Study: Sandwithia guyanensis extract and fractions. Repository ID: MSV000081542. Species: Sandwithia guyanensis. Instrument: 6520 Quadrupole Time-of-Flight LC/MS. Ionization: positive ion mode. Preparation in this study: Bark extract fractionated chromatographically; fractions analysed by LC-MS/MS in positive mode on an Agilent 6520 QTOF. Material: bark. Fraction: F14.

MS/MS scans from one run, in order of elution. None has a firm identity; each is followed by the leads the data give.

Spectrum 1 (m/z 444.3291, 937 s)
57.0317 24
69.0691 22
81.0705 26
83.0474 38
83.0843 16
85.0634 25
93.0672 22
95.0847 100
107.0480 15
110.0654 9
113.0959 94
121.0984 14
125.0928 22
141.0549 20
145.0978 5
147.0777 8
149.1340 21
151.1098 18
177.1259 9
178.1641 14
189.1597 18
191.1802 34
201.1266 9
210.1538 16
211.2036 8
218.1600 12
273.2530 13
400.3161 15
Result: Ion formula probably C24H46NO6+.

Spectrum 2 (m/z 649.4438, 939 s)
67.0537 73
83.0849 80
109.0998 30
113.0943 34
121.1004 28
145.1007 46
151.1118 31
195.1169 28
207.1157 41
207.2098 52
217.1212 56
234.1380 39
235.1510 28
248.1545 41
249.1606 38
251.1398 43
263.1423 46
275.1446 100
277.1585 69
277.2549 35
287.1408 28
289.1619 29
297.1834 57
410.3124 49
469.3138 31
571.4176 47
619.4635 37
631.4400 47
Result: Fragments with one fitting formula: 151.1118 C10H15O+, 145.1007 C11H13+, 83.0849 C6H11+, 67.0537 C5H7+. No formula scored well. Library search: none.

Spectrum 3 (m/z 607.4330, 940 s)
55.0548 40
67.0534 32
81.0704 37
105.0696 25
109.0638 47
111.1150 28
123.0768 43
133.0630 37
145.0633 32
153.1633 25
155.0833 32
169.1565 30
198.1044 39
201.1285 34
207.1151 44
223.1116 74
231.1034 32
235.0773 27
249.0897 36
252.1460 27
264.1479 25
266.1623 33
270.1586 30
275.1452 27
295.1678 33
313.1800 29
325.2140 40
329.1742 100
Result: Ion formula probably C39H59O5+. This ion alone may not settle the call.

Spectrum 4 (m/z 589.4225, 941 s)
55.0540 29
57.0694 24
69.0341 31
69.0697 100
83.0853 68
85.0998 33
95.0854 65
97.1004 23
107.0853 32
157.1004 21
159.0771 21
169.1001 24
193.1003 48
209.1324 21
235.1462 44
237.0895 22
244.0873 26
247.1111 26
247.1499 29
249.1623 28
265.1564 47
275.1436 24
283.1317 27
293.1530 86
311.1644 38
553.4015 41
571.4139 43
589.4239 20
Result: Ion formula probably C39H57O4+. Confidence 0.57.
Peaks: m/z 589.4239 C39H57O4+ (precursor); m/z 571.4139 C39H55O3+ loss of H2O; m/z 311.1644 C20H23O3+; m/z 293.1530 C20H21O2+; m/z 275.1436 C20H19O+; m/z 247.1111 C18H15O+; m/z 244.0873 C18H12O+•; m/z 209.1324 C16H17+; m/z 193.1003 C15H13+; m/z 157.1004 C12H13+; m/z 107.0853 C8H11+; m/z 97.1004 C7H13+; m/z 95.0854 C7H11+; m/z 83.0853 C6H11+; m/z 69.0697 C5H9+; m/z 69.0341 C4H5O+; m/z 57.0694 C4H9+; m/z 55.0540 C4H7+

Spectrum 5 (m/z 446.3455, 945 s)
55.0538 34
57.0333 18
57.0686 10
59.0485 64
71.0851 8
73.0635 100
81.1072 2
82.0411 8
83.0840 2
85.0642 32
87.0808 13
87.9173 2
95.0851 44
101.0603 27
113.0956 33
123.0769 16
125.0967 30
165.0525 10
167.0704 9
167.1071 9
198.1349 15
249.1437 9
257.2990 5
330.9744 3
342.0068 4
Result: Ion formula probably C24H48NO6+. Confidence 0.66.
Peaks: m/z 167.1071 C10H15O2+; m/z 167.0704 C9H11O3+; m/z 125.0967 C8H13O+; m/z 113.0956 C7H13O+; m/z 101.0603 C5H9O2+; m/z 95.0851 C7H11+; m/z 87.0808 C5H11O+; m/z 85.0642 C5H9O+; m/z 71.0851 C5H11+; m/z 59.0485 C3H7O+; m/z 57.0333 C3H5O+; m/z 55.0538 C4H7+

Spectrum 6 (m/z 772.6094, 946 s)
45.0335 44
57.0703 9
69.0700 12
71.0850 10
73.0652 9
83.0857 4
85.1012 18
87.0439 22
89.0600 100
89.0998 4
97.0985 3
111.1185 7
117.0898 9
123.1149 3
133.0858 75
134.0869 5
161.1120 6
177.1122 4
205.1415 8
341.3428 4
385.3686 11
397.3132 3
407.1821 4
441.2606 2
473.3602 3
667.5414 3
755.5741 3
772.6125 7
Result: Tentatively CCCCCCCCCCCCCCCCCCOCCOCCOCCOCCOCCOCCOCCOCCOCCOCCOCCO or a related isomer (C40H82O12, [M+NH4]+). Confidence 0.55.
Peaks: m/z 772.6125 C40H86NO12+ (precursor); m/z 385.3686 C24H49O3+; m/z 177.1122 C8H17O4+; m/z 133.0858 C6H13O3+; m/z 89.0600 C4H9O2+; m/z 87.0439 C4H7O2+; m/z 85.1012 C6H13+; m/z 73.0652 C4H9O+; m/z 71.0850 C5H11+; m/z 69.0700 C5H9+; m/z 57.0703 C4H9+; m/z 45.0335 C2H5O+
Candidates for C40H82O12 [M+NH4]+, with the chance of each: CCCCCCCCCCCCCCCCCCOCCOCCOCCOCCOCCOCCOCCOCCOCCOCCOCCO, p=55%; other, p=45%

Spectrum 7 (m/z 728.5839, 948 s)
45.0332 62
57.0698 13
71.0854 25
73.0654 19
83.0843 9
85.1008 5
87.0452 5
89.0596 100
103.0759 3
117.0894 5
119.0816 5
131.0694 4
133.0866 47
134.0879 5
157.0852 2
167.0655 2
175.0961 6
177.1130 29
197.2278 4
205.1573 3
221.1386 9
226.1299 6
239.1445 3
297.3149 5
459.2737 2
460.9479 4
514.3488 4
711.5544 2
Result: Tentatively CCCCCCCCCCCCCCCCCCOCCOCCOCCOCCOCCOCCOCCOCCOCCOCCO or a related isomer (C38H78O11, [M+NH4]+). Confidence 0.52.
Peaks: m/z 297.3149 C20H41O+; m/z 175.0961 C8H15O4+; m/z 131.0694 C6H11O3+; m/z 85.1008 C6H13+; m/z 73.0654 C4H9O+; m/z 71.0854 C5H11+; m/z 57.0698 C4H9+; m/z 45.0332 C2H5O+
Candidates for C38H78O11 [M+NH4]+, with the chance of each: CCCCCCCCCCCCCCCCCCOCCOCCOCCOCCOCCOCCOCCOCCOCCOCCO, p=43%; other, p=57%

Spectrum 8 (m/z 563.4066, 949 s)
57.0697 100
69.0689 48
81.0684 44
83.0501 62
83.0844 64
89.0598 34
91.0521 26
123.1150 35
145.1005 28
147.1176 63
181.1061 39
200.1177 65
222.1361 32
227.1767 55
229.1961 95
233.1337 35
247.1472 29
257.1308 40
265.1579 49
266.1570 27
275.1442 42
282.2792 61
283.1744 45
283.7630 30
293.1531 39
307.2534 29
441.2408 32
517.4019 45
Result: Ion formula probably C37H55O4+.
